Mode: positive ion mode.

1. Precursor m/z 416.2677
> 25 %: 89.060 [C4H9O2+]; 133.065 [C9H9O+]; 133.086 [C6H13O3+]; 151.097 [C6H15O4+]; 319.285 [C18H39O4+]
5–25 %: 85.101 [C6H13+]; 107.070 [C4H11O3+]; 134.068
≤ 5 %: 99.117; 257.248 [C16H33O2+]
Interpretation: Tentatively 2-[2-(2-dodecoxyethoxy)ethoxy]ethyl hydrogen sulfate, CCCCCCCCCCCCOCCOCCOCCOS(=O)(=O)O or a related isomer (C18H38O7S, [M+NH4]+). Likely class: Organic sulfuric acids and derivatives. RT = 4.8 min.
Structure candidates for C18H38O7S [M+NH4]+, most likely first: 2-[2-(2-dodecoxyethoxy)ethoxy]ethyl hydrogen sulfate, CCCCCCCCCCCCOCCOCCOCCOS(=O)(=O)O (0.69) | something else (0.31)

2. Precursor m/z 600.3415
> 25 %: 95.086 [C7H11+]; 121.101; 135.117 [C10H15+]; 247.242 [C18H31+]; 265.253 [C18H33O+]; 339.290 [C21H39O3+]; 357.300 [C21H41O4+]
5–25 %: 81.070 [C6H9+]; 83.086 [C6H11+]; 85.101 [C6H13+]; 93.070 [C7H9+]; 97.065 [C6H9O+]; 97.101 [C7H13+]; 107.086 [C8H11+]; 109.101 [C8H13+]; 111.117 [C8H15+]; 123.117; 137.133 [C10H17+]; 149.133 [C11H17+]; 151.148 [C11H19+]; 163.148 [C12H19+]; 165.164 [C12H21+]; 283.263 [C18H35O2+]
≤ 5 %: 79.054; 99.081; 109.028; 111.081; 125.096; 127.039; 139.112; 153.127; 167.143; 177.164; 191.001; 191.180; 565.304 [C27H49O10S+]
Interpretation: A weak lead: SQMG 18:1, C27H50O11S, [M+NH4]+. RT = 4.8 min

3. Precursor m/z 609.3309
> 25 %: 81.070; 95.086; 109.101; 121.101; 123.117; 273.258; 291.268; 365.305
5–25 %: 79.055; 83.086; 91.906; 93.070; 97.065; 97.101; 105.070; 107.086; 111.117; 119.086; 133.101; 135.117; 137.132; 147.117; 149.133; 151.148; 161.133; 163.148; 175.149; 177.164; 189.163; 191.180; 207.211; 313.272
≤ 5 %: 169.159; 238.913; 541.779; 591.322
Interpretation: Fragments with one fitting formula: 163.148 C12H19+, 161.133 C12H17+, 151.148 C11H19+, 149.133 C11H17+, 147.117 C11H15+, 137.132 C10H17+, 135.117 C10H15+, 133.101 C10H13+, 119.086 C9H11+, 111.117 C8H15+, 109.101 C8H13+, 107.086 C8H11+, 105.070 C8H9+, 97.101 C7H13+, 97.065 C6H9O+, 95.086 C7H11+, 93.070 C7H9+, 83.086 C6H11+, 81.070 C6H9+, 79.055 C6H7+. Tentative formulas, best first: C25H53O16+, score 0.24; C29H53O11S+, score 0.09. RT = 5.0 min

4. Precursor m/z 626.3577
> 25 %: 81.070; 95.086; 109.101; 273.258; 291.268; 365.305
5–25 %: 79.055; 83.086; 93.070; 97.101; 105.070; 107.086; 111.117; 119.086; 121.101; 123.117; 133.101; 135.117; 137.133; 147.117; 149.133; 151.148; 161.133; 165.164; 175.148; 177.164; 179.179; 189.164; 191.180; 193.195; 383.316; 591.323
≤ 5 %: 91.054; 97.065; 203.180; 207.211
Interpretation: Fragments with one fitting formula: 165.164 C12H21+, 161.133 C12H17+, 151.148 C11H19+, 149.133 C11H17+, 147.117 C11H15+, 137.133 C10H17+, 135.117 C10H15+, 133.101 C10H13+, 119.086 C9H11+, 111.117 C8H15+, 109.101 C8H13+, 107.086 C8H11+, 105.070 C8H9+, 97.101 C7H13+, 95.086 C7H11+, 93.070 C7H9+, 83.086 C6H11+, 81.070 C6H9+, 79.055 C6H7+. RT = 5.0 min

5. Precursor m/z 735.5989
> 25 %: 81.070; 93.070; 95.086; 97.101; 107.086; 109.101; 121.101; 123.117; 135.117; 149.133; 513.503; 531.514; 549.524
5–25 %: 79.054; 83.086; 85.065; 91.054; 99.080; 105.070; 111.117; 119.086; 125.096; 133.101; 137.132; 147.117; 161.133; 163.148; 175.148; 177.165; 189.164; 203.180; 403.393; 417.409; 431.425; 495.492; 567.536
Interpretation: Fragments with one fitting formula: 163.148 C12H19+, 161.133 C12H17+, 149.133 C11H17+, 147.117 C11H15+, 137.132 C10H17+, 135.117 C10H15+, 133.101 C10H13+, 125.096 C8H13O+, 119.086 C9H11+, 111.117 C8H15+, 109.101 C8H13+, 107.086 C8H11+, 105.070 C8H9+, 99.080 C6H11O+, 97.101 C7H13+, 95.086 C7H11+, 93.070 C7H9+, 91.054 C7H7+, 85.065 C5H9O+, 83.086 C6H11+, 81.070 C6H9+, 79.054 C6H7+. Tentative formulas, best first: C40H84N2O7P+, score 0.09. RT = 5.0 min

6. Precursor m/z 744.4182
> 25 %: 125.096 [C8H13O+]; 189.112 [C9H17O4+]; 227.128 [C12H19O4+]; 245.139 [C12H21O5+]; 313.274 [C19H37O3+]; 483.369 [C28H51O6+]
5–25 %: 83.086 [C6H11+]; 95.086 [C7H11+]; 97.101 [C7H13+]; 107.086 [C8H11+]; 144.081; 171.101 [C9H15O3+]; 239.237 [C16H31O+]; 518.492; 691.376
≤ 5 %: 81.070 [C6H9+]; 85.101 [C6H13+]; 111.081 [C7H11O+]; 135.081 [C9H11O+]; 280.793; 490.671; 514.581; 539.291 [C25H47O10S+]
Interpretation: A weak lead: SQDG 25:1;O2, C34H62O14S, [M+NH4]+. RT = 5.1 min

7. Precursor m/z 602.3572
> 25 %: 341.305 [C21H41O3+]
5–25 %: 81.070 [C6H9+]; 83.086 [C6H11+]; 85.101 [C6H13+]; 95.086 [C7H11+]; 97.101 [C7H13+]; 109.101 [C8H13+]; 111.117 [C8H15+]; 123.117; 137.133 [C10H17+]; 267.268 [C18H35O+]; 359.316 [C21H43O4+]
≤ 5 %: 91.905; 249.257; 285.280; 567.315
Interpretation: A weak lead: SQMG 18:0, C27H52O11S, [M+NH4]+. RT = 5.1 min

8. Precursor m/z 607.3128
> 25 %: 381.298 [C21H42NaO4+]
5–25 %: 115.037 [C3H8NaO3+]; 230.994 [C6H8NaO6S+]; 341.052 [C9H18NaO10S+]; 607.312 [C27H52NaO11S+ precursor]
≤ 5 %: 81.896; 121.044; 149.021; 249.005 [C6H10NaO7S+]; 260.966; 434.701; 484.026
Interpretation: Likely the lipid SQMG 18:0 (C27H52O11S, [M+Na]+). RT = 5.1 min

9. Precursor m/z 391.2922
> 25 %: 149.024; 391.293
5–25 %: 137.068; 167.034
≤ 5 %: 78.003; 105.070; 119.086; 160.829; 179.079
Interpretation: Ion formula C21H40N2NaO3+; adduct and structure open. RT = 5.1 min

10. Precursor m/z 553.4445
> 25 %: 553.444 [C31H62NaO6+ precursor]
5–25 %: 479.407 [C28H56NaO4+]
≤ 5 %: 81.090; 282.893; 368.286
Interpretation: C31H62NaO6+; most likely C31H62O6 as [M+Na]+. No structure assigned. Another ion of the same compound would help confirm this. RT = 5.2 min

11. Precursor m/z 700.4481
> 25 %: 341.305 [C21H41O3+]
5–25 %: 81.070 [C6H9+]; 83.086 [C6H11+]; 85.029 [C4H5O2+]; 85.101 [C6H13+]; 91.039 [C3H7O3+]; 95.086 [C7H11+]; 97.101 [C7H13+]; 109.101 [C8H13+]; 111.117 [C8H15+]; 123.117; 145.050 [C6H9O4+]; 267.269 [C18H35O+]; 359.316 [C21H43O4+]
≤ 5 %: 97.028 [C5H5O2+]; 127.039; 137.133; 163.060 [C6H11O5+]; 249.259; 285.280 [C18H37O2+]; 503.355
Interpretation: Ion formula probably C33H66NO14+. RT = 5.2 min

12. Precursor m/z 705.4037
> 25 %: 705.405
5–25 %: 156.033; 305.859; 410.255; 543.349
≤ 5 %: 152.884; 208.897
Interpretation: Ion formula C33H62NaO14+; adduct and structure open. Another ion of the same compound would help confirm this. RT = 5.2 min

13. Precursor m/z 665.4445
> 25 %: 155.107 [C9H15O2+]; 313.274 [C19H37O3+]
5–25 %: 95.086 [C7H11+]; 109.101 [C8H13+]; 111.080 [C7H11O+]; 137.096 [C9H13O+]; 175.133 [C9H19O3+]; 229.144 [C12H21O4+]; 467.374 [C28H51O5+]
≤ 5 %: 81.070; 83.086; 85.101; 99.080; 117.091; 119.086; 125.096; 173.117; 257.247
Interpretation: Ion formula probably C34H65O12+. RT = 5.3 min

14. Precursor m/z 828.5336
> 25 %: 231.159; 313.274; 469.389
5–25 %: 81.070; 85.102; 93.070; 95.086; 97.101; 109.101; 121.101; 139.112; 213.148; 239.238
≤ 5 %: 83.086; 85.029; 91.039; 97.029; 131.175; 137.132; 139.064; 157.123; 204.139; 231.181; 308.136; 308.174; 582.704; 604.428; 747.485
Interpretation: Fragments with one fitting formula: 139.112 C9H15O+, 109.101 C8H13+, 97.101 C7H13+, 95.086 C7H11+, 93.070 C7H9+, 85.102 C6H13+, 81.070 C6H9+. RT = 5.4 min

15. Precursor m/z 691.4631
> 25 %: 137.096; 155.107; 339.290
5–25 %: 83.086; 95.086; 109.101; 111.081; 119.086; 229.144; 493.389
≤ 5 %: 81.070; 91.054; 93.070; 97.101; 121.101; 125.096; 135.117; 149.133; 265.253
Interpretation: Tentative formulas, best first: C36H67O12+, score 0.71. The first would be C36H66O12 as [M+H]+. Assuming C36H67O12+: fragments: 493.389 C30H53O5+, 339.290 C21H39O3+, 229.144 C12H21O4+, 155.107 C9H15O2+, 137.096 C9H13O+, 119.086 C9H11+, 111.081 C7H11O+, 109.101 C8H13+, 97.101 C7H13+, 95.086 C7H11+, 83.086 C6H11+, 81.070 C6H9+. RT = 5.4 min

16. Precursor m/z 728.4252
> 25 %: 109.101 [C8H13+]; 229.144 [C12H21O4+]; 313.274 [C19H37O3+]; 467.374 [C28H51O5+]
5–25 %: 81.070 [C6H9+]; 83.086 [C6H11+]; 85.101 [C6H13+]; 95.086 [C7H11+]; 155.106 [C9H15O2+]; 173.118 [C9H17O3+]; 239.236 [C16H31O+]
≤ 5 %: 97.101; 119.086 [C9H11+]; 121.101; 123.117; 127.039; 137.097; 191.002; 224.215; 353.670; 392.191; 393.161; 444.104; 455.156; 539.290; 564.586
Interpretation: A weak lead: SQDG 25:1;O, C34H62O13S, [M+NH4]+. RT = 5.5 min

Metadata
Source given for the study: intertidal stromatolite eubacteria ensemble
Acquired on: Q Exactive
Preparation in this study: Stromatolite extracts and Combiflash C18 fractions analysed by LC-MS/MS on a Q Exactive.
Sample metadata: setting: intertidal pool
Project: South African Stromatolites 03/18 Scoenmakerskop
